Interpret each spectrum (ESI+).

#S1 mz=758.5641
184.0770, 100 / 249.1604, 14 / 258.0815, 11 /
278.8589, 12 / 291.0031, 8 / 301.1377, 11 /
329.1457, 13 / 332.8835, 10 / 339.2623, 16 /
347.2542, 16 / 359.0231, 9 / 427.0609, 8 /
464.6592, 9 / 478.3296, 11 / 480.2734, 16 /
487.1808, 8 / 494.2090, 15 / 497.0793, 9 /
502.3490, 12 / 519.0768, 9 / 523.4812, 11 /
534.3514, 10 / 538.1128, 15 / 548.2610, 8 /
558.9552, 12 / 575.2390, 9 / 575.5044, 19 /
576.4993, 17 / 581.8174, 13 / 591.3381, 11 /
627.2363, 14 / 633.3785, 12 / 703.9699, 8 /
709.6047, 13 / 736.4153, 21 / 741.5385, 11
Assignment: The ion is C42H81NO8P+. This scan alone may not settle the call. Eluted at 420 s.

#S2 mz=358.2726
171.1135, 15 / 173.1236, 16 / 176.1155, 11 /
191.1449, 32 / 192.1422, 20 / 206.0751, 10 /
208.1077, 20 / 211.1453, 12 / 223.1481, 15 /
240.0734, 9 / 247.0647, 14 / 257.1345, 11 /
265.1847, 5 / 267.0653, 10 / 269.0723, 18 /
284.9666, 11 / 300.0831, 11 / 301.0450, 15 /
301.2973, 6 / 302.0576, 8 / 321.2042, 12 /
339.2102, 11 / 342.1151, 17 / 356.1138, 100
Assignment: Ion formula probably C23H36NO2+. This scan alone may not settle the call. Some main peaks are unassigned, so the spectrum may be mixed. Eluted at 450 s.

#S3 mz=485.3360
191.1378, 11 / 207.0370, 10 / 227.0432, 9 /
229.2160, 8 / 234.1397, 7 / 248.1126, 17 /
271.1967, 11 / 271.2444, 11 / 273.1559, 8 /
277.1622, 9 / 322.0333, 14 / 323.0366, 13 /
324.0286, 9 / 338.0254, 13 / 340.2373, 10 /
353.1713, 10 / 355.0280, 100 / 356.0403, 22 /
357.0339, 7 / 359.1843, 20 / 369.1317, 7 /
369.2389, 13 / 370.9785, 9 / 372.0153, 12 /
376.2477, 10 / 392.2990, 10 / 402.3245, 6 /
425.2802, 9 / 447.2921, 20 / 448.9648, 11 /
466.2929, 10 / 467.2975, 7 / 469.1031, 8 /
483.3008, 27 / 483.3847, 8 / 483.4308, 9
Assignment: Ion formula probably C29H45N2O4+. This scan alone may not settle the call. Some main peaks are unassigned, so the spectrum may be mixed. Eluted at 451 s.

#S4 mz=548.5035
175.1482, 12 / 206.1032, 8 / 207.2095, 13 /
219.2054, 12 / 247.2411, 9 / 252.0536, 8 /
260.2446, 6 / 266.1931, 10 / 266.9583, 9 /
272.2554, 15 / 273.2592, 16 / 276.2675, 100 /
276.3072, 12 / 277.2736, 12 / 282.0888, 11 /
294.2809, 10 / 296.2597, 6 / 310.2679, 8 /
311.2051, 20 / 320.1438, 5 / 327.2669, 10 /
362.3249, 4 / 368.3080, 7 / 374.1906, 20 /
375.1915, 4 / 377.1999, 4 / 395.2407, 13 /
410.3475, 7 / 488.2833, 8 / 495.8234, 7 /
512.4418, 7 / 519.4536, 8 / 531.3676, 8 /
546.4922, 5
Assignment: Ion C35H66NO3+, likely [M+H]+ of C35H65NO3; structure open. Eluted at 622 s.

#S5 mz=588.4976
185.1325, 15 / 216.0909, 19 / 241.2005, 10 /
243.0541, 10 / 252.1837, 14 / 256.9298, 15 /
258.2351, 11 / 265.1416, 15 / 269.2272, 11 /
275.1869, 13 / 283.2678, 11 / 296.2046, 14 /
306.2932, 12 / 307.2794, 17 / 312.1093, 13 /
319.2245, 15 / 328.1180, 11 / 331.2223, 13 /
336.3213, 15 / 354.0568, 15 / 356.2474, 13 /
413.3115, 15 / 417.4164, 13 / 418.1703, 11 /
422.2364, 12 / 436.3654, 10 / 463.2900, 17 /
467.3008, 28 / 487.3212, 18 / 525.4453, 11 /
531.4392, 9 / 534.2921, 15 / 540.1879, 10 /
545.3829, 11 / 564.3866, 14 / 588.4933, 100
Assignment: Ion formula probably C35H67NNaO4+. Another ion of the same compound would help confirm this. Eluted at 622 s.

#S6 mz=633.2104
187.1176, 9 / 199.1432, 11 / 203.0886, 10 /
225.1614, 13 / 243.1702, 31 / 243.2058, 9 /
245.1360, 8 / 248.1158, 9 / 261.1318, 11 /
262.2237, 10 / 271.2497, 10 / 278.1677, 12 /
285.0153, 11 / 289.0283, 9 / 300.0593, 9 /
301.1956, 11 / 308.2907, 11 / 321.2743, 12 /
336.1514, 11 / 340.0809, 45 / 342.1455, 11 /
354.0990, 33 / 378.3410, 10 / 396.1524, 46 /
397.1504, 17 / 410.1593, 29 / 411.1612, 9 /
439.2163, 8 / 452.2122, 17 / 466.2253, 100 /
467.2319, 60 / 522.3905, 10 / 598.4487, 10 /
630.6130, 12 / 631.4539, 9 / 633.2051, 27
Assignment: Ranked ion formulas (unconfirmed): C24H38N2NaO16+, score 0.45. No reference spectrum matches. Eluted at 656 s.

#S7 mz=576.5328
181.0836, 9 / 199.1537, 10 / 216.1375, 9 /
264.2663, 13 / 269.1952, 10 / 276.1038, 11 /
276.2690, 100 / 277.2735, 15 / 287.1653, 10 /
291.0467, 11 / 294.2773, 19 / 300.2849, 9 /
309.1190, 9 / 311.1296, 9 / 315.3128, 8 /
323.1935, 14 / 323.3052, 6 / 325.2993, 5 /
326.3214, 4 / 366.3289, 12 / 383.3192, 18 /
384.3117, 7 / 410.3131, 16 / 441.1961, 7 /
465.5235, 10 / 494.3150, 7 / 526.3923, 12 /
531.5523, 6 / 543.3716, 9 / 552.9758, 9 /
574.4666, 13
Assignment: Likely the lipid Cer 37:3;O2 (C37H69NO3, [M+H]+). Eluted at 657 s.

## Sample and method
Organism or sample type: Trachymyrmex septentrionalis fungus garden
Instrument: maXis
Run details: extract: dichloromethane/methanol; material: fungus garden; method: C18 reversed phase, ESI, maXis Q-TOF
Data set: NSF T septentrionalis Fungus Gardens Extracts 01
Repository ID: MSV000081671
